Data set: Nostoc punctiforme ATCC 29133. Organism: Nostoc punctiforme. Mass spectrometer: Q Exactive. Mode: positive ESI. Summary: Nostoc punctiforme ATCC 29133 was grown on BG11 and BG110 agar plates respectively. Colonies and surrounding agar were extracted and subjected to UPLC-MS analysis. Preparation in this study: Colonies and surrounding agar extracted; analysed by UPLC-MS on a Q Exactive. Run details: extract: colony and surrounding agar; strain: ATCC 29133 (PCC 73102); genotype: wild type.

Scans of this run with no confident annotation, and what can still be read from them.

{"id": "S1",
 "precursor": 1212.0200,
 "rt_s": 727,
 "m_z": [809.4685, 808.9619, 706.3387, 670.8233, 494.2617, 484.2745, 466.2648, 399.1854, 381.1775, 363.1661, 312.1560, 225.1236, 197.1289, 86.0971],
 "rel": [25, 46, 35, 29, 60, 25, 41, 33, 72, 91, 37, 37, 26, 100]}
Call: Fragments with one fitting formula: 86.0971 C5H12N+. Often a marker: 86.0971 (leucine or isoleucine immonium); isomers are possible.

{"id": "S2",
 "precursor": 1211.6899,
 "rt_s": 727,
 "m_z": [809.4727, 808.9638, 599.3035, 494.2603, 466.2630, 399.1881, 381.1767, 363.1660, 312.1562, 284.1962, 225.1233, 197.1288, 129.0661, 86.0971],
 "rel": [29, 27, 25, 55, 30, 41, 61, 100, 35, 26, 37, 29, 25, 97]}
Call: Fragments with one fitting formula: 129.0661 C5H9N2O2+, 86.0971 C5H12N+. Often a marker: 86.0971 (leucine or isoleucine immonium); isomers are possible.

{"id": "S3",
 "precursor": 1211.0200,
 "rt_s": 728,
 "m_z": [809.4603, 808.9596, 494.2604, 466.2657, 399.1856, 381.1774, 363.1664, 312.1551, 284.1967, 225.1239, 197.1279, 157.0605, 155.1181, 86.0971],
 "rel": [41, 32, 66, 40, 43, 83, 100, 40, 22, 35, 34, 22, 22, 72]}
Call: Fragments with one fitting formula: 86.0971 C5H12N+. Often a marker: 86.0971 (leucine or isoleucine immonium); isomers are possible.
